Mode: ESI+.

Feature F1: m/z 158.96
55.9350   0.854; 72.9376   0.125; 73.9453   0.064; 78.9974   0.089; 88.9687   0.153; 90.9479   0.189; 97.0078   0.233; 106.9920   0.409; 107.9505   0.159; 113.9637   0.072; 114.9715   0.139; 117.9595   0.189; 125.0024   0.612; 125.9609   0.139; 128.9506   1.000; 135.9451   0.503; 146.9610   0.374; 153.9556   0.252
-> Reads as inorganic or metal-containing ion. Confidence 0.80. tR 3.1 min.

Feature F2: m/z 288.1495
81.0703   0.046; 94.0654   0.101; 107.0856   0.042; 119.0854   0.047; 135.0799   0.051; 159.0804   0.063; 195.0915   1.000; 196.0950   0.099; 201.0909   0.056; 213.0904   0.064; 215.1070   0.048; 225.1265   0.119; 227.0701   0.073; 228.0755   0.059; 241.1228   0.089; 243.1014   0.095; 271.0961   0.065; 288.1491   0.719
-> Small ions: 94.0654 C6H8N+. tR 3.1 min.

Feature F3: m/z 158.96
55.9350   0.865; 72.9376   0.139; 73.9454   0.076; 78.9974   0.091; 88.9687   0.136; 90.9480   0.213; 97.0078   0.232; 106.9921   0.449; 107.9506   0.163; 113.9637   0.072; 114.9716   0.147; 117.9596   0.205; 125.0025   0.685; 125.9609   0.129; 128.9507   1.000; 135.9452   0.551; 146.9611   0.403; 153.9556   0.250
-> Reads as inorganic or metal-containing ion. Confidence 0.80. tR 3.0 min.

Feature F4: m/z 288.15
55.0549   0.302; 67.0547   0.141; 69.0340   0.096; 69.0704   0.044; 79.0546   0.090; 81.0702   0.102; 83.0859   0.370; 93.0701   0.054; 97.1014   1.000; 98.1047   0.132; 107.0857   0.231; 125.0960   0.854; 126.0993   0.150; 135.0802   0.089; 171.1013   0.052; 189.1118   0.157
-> Small ions: 107.0857 C8H11+, 97.1014 C7H13+, 93.0701 C7H9+, 83.0859 C6H11+, 81.0702 C6H9+, 79.0546 C6H7+, 69.0340 C4H5O+, 67.0547 C5H7+, 55.0549 C4H7+. tR 2.9 min.

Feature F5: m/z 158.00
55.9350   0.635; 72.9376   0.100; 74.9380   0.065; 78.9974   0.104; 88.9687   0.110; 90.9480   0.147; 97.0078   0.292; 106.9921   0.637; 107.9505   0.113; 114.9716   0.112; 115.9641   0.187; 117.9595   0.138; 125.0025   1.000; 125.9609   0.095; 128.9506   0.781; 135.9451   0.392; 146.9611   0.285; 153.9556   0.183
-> Reads as inorganic or metal-containing ion. Confidence 0.80. tR 3.0 min.

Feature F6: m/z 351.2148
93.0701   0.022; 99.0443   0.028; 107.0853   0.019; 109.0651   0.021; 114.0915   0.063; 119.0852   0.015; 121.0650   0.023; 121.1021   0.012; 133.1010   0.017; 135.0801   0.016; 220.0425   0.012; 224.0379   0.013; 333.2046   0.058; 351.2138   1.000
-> Small ions: 133.1010 C10H13+, 121.1021 C9H13+, 119.0852 C9H11+, 107.0853 C8H11+, 93.0701 C7H9+. tR 3.1 min.

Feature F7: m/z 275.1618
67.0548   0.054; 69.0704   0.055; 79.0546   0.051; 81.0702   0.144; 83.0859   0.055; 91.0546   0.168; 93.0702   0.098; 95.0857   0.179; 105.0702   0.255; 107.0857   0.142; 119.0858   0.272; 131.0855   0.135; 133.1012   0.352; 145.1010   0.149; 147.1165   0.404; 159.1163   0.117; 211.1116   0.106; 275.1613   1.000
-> Small ions: 159.1163 C12H15+, 147.1165 C11H15+, 133.1012 C10H13+, 119.0858 C9H11+, 107.0857 C8H11+, 105.0702 C8H9+, 95.0857 C7H11+, 93.0702 C7H9+, 91.0546 C7H7+, 83.0859 C6H11+, 81.0702 C6H9+, 79.0546 C6H7+, 69.0704 C5H9+, 67.0548 C5H7+. Often a marker: 91.0546 (benzyl or tropylium); isomers are possible. tR 3.1 min.

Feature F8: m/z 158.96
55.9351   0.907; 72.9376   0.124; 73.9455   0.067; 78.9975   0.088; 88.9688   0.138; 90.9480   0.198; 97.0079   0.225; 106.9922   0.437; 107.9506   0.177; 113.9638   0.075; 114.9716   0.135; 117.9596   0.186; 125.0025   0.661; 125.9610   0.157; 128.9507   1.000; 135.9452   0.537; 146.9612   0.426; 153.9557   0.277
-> Reads as inorganic or metal-containing ion. Confidence 0.80. tR 2.9 min.

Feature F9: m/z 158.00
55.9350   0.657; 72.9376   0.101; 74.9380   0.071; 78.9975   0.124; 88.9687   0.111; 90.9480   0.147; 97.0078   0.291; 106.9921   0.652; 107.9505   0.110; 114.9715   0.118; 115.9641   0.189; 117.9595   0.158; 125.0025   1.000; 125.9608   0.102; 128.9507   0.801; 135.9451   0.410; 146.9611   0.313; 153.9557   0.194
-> Reads as inorganic or metal-containing ion. Confidence 0.80. tR 2.9 min.

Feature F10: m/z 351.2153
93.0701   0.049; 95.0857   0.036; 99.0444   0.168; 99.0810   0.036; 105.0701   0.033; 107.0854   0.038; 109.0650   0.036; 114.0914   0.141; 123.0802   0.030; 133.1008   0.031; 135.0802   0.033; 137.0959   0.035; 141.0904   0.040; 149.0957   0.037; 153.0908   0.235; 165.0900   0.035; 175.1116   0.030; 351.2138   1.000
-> Small ions: 133.1008 C10H13+, 107.0854 C8H11+, 105.0701 C8H9+, 99.0810 C6H11O+, 95.0857 C7H11+, 93.0701 C7H9+. tR 3.0 min.

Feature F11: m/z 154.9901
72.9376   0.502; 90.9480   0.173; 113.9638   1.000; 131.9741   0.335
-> Reads as inorganic or metal-containing ion. Confidence 0.80. tR 3.1 min.

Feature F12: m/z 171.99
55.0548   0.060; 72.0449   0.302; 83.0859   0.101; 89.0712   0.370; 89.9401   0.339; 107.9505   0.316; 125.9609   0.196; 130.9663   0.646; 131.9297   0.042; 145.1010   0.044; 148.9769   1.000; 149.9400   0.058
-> Reads as inorganic or metal-containing ion. Confidence 0.80. tR 3.0 min.

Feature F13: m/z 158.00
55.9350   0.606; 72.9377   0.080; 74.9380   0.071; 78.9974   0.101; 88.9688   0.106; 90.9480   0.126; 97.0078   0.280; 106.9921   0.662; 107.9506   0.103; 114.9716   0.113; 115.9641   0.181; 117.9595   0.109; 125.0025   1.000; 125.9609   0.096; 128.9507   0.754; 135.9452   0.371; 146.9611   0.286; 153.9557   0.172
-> Reads as inorganic or metal-containing ion. Confidence 0.80. tR 3.1 min.

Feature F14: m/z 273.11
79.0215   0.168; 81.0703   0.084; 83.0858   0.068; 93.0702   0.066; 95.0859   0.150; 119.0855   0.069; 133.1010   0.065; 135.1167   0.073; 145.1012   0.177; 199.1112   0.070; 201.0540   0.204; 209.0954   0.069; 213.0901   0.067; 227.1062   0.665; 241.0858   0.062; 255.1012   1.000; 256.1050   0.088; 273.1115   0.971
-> Small ions: 145.1012 C11H13+, 135.1167 C10H15+, 133.1010 C10H13+, 119.0855 C9H11+, 95.0859 C7H11+, 93.0702 C7H9+, 83.0858 C6H11+, 81.0703 C6H9+. tR 3.1 min.

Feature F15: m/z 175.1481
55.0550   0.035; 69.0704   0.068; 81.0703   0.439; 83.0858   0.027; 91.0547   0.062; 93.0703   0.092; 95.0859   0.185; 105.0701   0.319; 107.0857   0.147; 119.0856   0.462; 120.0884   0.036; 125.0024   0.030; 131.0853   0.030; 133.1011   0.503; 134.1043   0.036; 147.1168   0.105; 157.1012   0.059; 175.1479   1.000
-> Small ions: 147.1168 C11H15+, 133.1011 C10H13+, 131.0853 C10H11+, 119.0856 C9H11+, 107.0857 C8H11+, 105.0701 C8H9+, 95.0859 C7H11+, 93.0703 C7H9+, 91.0547 C7H7+, 83.0858 C6H11+, 81.0703 C6H9+, 69.0704 C5H9+, 55.0550 C4H7+. tR 3.1 min.

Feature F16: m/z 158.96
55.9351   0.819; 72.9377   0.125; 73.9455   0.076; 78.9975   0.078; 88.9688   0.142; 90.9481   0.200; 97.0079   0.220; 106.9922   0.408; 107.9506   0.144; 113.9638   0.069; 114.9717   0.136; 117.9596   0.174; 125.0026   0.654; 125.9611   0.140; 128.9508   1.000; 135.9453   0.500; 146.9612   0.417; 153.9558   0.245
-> Reads as inorganic or metal-containing ion. Confidence 0.80. tR 3.0 min.

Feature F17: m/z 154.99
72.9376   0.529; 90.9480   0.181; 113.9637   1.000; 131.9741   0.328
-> Reads as inorganic or metal-containing ion. Confidence 0.80. tR 3.0 min.

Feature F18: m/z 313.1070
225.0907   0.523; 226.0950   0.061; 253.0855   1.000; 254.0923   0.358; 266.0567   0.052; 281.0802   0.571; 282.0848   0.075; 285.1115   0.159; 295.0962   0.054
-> Unknown. tR 3.1 min.

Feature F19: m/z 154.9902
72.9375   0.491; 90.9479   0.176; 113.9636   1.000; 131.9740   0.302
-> Reads as inorganic or metal-containing ion. Confidence 0.80. tR 2.9 min.

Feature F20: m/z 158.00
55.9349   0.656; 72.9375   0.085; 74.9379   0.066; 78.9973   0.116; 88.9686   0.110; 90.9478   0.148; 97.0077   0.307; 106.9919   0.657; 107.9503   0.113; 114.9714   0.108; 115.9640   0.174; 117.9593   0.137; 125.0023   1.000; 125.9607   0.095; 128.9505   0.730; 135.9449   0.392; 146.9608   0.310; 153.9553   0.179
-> Reads as inorganic or metal-containing ion. Confidence 0.80. tR 2.9 min.

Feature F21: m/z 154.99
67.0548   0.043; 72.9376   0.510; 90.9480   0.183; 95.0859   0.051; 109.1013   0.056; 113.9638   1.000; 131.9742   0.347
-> Reads as inorganic or metal-containing ion. Confidence 0.80. tR 3.0 min.

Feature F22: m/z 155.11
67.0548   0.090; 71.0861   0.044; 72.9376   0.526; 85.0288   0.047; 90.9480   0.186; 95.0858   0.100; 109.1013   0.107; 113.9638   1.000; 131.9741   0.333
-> No annotation. tR 3.0 min.

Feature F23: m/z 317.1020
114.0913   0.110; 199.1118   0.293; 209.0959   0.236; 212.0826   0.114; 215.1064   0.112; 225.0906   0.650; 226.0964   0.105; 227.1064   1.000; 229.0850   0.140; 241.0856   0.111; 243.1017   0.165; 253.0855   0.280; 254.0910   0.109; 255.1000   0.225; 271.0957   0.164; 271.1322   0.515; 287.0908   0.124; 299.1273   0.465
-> No annotation. tR 3.1 min.

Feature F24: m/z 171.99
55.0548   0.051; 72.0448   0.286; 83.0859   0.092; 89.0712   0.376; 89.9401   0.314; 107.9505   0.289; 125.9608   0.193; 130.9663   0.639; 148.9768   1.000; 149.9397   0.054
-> Reads as inorganic or metal-containing ion. Confidence 0.80. tR 3.1 min.

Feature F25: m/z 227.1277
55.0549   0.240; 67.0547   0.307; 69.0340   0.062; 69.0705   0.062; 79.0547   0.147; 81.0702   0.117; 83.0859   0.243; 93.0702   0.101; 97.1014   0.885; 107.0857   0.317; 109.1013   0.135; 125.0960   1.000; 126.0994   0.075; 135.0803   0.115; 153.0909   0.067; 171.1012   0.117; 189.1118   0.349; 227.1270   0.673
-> Small ions: 109.1013 C8H13+, 107.0857 C8H11+, 97.1014 C7H13+, 93.0702 C7H9+, 83.0859 C6H11+, 81.0702 C6H9+, 79.0547 C6H7+, 69.0705 C5H9+, 69.0340 C4H5O+, 67.0547 C5H7+, 55.0549 C4H7+. tR 2.9 min.

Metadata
Organism: Euphorbiaceae
Acquired on: Q-Exactive Plus
Preparation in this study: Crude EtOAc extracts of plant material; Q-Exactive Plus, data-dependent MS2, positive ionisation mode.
Extract: ethyl acetate
Material: plant crude extract
Setting: New Caledonia
Method: Q-Exactive Plus, ddMS2, positive mode
Data set: New Caledonian Euphorbiaceae part1
